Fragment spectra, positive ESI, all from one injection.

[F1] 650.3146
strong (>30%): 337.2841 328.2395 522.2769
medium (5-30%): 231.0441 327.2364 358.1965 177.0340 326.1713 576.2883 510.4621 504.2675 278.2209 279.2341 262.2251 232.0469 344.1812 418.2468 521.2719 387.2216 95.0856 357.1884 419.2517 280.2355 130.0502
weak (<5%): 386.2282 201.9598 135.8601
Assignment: Low-mass fragments fit 130.0502 C5H8NO3+, 95.0856 C7H11+. Eluted at 8.8 min.

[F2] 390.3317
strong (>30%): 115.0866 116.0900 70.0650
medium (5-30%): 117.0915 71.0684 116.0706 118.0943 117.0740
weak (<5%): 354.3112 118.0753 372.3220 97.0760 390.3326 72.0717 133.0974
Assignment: Low-mass fragments fit 116.0706 C5H10NO2+, 115.0866 C5H11N2O+, 70.0650 C4H8N+. Eluted at 8.9 min.

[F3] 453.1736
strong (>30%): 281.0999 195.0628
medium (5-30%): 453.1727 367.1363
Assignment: Tentatively CC1CC(=O)OC(C)CC(=O)OC(C)CC(=O)OC(C)CC(=O)OC(C)CC(=O)O1 or a related isomer (C20H30O10, [M+Na]+). Likely class: Carboxylic acids and derivatives. (p = 0.51). Eluted at 8.5 min.
Peak formulas, by exact mass: 453.1727 C20H30NaO10+ (precursor); 367.1363 C16H24NaO8+ loss of C4H6O2; 281.0999 C12H18NaO6+; 195.0628 C8H12NaO4+
Candidates for C20H30O10 [M+Na]+, with the chance of each: CC1CC(=O)OC(C)CC(=O)OC(C)CC(=O)OC(C)CC(=O)OC(C)CC(=O)O1 (0.32); CCC1OC(=O)C(CC)OC(=O)C(CC)OC(=O)C(CC)OC(=O)C(CC)OC1=O (0.04); something else (0.64)

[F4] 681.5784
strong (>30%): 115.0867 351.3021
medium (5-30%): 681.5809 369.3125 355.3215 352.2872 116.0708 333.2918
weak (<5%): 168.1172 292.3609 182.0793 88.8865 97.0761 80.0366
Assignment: Tentatively CCCCCCCCCCCCCC(CC(=O)NC(CCCN)C(=O)O)OC(=O)CC(O)CCCCCCCC1CC1CCCCCC or a related isomer (C40H76N2O6, [M+H]+). Likely class: Carboxylic acids and derivatives. (p = 0.52). Eluted at 8.7 min.
Peak formulas, by exact mass: 681.5809 C40H77N2O6+ (precursor); 369.3125 C21H41N2O3+; 355.3215 C22H43O3+; 352.2872 C24H36N2+•; 351.3021 C21H39N2O2+; 116.0708 C5H10NO2+; 115.0867 C5H11N2O+
Candidates for C40H76N2O6 [M+H]+, with the chance of each: CCCCCCCCCCCCCC(CC(=O)NC(CCCN)C(=O)O)OC(=O)CC(O)CCCCCCCC1CC1CCCCCC (0.18); CCCCCCCCCCCCCC(CC(=O)NC(CCCN)C(=O)O)OC(=O)C(O)CCCCCCCCC1CC1CCCCCC (0.18); something else (0.64)

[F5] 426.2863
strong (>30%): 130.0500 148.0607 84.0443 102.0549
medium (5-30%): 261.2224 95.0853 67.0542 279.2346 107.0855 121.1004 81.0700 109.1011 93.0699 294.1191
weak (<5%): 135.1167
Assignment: C23H40NO6+; most likely C23H39NO6 as [M+H]+. No structure assigned. Likely class: Carboxylic acids and derivatives. (p = 0.85). Eluted at 8.7 min.
Peak formulas, by exact mass: 261.2224 C18H29O+; 148.0607 C5H10NO4+; 135.1167 C10H15+; 130.0500 C5H8NO3+; 121.1004 C9H13+; 109.1011 C8H13+; 107.0855 C8H11+; 102.0549 C4H8NO2+; 95.0853 C7H11+; 93.0699 C7H9+; 84.0443 C4H6NO+; 81.0700 C6H9+; 67.0542 C5H7+

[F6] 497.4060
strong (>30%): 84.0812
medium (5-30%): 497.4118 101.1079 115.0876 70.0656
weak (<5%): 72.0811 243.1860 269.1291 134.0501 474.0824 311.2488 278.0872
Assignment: Formula candidates: C27H53N4O4+ (score 0.36, explains 70%). Low-mass fragments fit 101.1079 C5H13N2+, 84.0812 C5H10N+, 70.0656 C4H8N+. Eluted at 8.3 min.

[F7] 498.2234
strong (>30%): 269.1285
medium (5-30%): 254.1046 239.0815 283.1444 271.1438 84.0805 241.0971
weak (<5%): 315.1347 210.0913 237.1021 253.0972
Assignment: Formula candidates: C26H32N3O7+ (score 0.18, explains 100%). Low-mass fragments fit 84.0805 C5H10N+. Eluted at 8.3 min.

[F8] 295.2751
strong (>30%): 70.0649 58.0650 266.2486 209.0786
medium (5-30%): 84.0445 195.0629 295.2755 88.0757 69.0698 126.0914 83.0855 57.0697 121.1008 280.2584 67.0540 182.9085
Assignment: C18H35N2O+; most likely C18H34N2O as [M+H]+. No structure assigned. (p = 0.72). Eluted at 8.3 min.
Peak formulas, by exact mass: 295.2755 C18H35N2O+ (precursor); 266.2486 C17H32NO+ loss of CH3N; 126.0914 C7H12NO+; 121.1008 C9H13+; 88.0757 C4H10NO+; 84.0445 C4H6NO+; 83.0855 C6H11+; 70.0649 C4H8N+; 69.0698 C5H9+; 67.0540 C5H7+; 58.0650 C3H8N+; 57.0697 C4H9+
Candidates for C18H34N2O [M+H]+, with the chance of each: CCCN(C(=O)C1CCC(C(C)(C)C)CC1)C1CCNC1 (0.05); Pseudodistomin E, CCCCC=CC=CCCCCCC1CC(O)C(N)CN1 (0.05); CCC1NC(CC(C)C)N(C2CCCCC2C(C)C)C1=O (0.03); something else (0.87)

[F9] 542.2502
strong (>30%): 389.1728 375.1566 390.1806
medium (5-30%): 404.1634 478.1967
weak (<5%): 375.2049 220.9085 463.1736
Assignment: Formula candidates: C24H42NNaO9P+ (score 0.23, explains 95%); C28H36N3O8+ (score 0.10, explains 95%). Eluted at 8.4 min.

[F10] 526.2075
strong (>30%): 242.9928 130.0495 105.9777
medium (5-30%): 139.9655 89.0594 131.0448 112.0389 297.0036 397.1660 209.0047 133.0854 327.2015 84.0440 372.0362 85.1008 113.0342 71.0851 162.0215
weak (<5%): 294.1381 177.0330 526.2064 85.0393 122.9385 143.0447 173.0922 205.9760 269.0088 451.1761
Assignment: Low-mass fragments fit 130.0495 C5H8NO3+, 113.0342 C4H5N2O2+, 112.0389 C5H6NO2+, 89.0594 C4H9O2+, 85.1008 C6H13+, 84.0440 C4H6NO+, 71.0851 C5H11+. Eluted at 8.8 min.

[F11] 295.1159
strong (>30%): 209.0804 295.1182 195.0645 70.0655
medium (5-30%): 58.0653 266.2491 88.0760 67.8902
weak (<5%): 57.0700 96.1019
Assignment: Low-mass fragments fit 88.0760 C4H10NO+, 70.0655 C4H8N+, 58.0653 C3H8N+. Eluted at 8.3 min.

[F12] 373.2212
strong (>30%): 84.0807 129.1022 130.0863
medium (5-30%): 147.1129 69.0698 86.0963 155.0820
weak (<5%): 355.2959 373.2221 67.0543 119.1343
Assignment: Low-mass fragments fit 147.1129 C6H15N2O2+, 130.0863 C6H12NO2+, 129.1022 C6H13N2O+, 86.0963 C5H12N+, 84.0807 C5H10N+, 69.0698 C5H9+. Eluted at 8.2 min.

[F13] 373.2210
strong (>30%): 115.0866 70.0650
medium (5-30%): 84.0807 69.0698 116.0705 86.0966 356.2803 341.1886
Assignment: Low-mass fragments fit 116.0705 C5H10NO2+, 115.0866 C5H11N2O+, 86.0966 C5H12N+, 84.0807 C5H10N+, 70.0650 C4H8N+, 69.0698 C5H9+. Eluted at 8.6 min.

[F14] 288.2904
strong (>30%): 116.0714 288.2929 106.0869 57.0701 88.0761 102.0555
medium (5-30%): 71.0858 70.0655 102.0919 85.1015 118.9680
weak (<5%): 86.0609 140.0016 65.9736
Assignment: Low-mass fragments fit 106.0869 C4H12NO2+, 102.0919 C5H12NO+, 88.0761 C4H10NO+, 85.1015 C6H13+, 71.0858 C5H11+, 70.0655 C4H8N+, 57.0701 C4H9+. Eluted at 8.5 min.

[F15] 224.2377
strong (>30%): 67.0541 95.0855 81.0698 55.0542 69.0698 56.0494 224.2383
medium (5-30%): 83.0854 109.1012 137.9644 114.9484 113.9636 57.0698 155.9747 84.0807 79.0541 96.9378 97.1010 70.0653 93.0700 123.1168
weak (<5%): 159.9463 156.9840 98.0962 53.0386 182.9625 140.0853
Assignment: C15H30N+; most likely C15H29N as [M+H]+. No structure assigned. (p = 0.87). Eluted at 8.8 min.
Peak formulas, by exact mass: 224.2383 C15H30N+ (precursor); 123.1168 C9H15+; 109.1012 C8H13+; 97.1010 C7H13+; 95.0855 C7H11+; 93.0700 C7H9+; 84.0807 C5H10N+; 83.0854 C6H11+; 81.0698 C6H9+; 79.0541 C6H7+; 70.0653 C4H8N+; 69.0698 C5H9+; 67.0541 C5H7+; 57.0698 C4H9+; 56.0494 C3H6N+; 55.0542 C4H7+

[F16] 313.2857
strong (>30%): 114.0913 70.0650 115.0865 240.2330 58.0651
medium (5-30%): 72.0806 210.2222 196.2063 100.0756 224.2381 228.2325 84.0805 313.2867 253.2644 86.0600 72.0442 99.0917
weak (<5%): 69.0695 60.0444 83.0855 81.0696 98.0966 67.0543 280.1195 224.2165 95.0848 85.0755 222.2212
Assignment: Tentative composition C18H37N2O2+. This ion alone may not settle the call. (p = 0.71). Eluted at 8.6 min.
Peak formulas, by exact mass: 313.2867 C18H37N2O2+ (precursor); 253.2644 C16H33N2+ loss of C2H4O2; 240.2330 C15H30NO+ loss of C3H7NO; 228.2325 C14H30NO+ loss of C4H7NO; 224.2381 C15H30N+ loss of C3H7NO2; 210.2222 C14H28N+; 196.2063 C13H26N+; 115.0865 C5H11N2O+; 114.0913 C6H12NO+; 100.0756 C5H10NO+; 99.0917 C5H11N2+; 98.0966 C6H12N+; 86.0600 C4H8NO+; 84.0805 C5H10N+; 83.0855 C6H11+; 81.0696 C6H9+; 72.0806 C4H10N+; 72.0442 C3H6NO+; 70.0650 C4H8N+; 69.0695 C5H9+; 60.0444 C2H6NO+; 58.0651 C3H8N+

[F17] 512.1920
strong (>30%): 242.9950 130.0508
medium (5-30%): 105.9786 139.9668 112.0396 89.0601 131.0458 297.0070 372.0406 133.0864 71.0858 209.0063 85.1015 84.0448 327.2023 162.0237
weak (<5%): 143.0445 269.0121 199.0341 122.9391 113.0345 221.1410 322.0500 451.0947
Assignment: Low-mass fragments fit 133.0864 C6H13O3+, 112.0396 C5H6NO2+, 89.0601 C4H9O2+, 85.1015 C6H13+, 84.0448 C4H6NO+, 71.0858 C5H11+. Eluted at 8.3 min.

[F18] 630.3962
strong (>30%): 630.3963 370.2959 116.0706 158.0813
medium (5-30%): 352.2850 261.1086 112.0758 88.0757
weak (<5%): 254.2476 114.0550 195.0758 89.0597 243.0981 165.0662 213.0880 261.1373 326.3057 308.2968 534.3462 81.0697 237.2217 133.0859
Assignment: Formula candidates: C31H56N3O10+ (score 0.09, explains 93%). Low-mass fragments fit 158.0813 C7H12NO3+, 116.0706 C5H10NO2+, 112.0758 C6H10NO+, 88.0757 C4H10NO+. Eluted at 8.7 min.

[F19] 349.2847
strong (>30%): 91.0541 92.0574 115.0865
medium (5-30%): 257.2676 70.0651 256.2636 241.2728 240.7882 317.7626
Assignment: Formula candidates: C21H37N2O2+ (score 0.66, explains 72%). If right, neutral C21H36N2O2, [M+H]+. Assuming C21H37N2O2+: assigned ions: 256.2636 C16H34NO+, 115.0865 C5H11N2O+, 91.0541 C7H7+, 70.0651 C4H8N+. Eluted at 8.5 min.

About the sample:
Species: Burkholderia
Instrument: Orbitrap ID-X
This injection: extract: methanol pellet extraction; method: Orbitrap ID-X LC-MS/MS; medium: M20
Data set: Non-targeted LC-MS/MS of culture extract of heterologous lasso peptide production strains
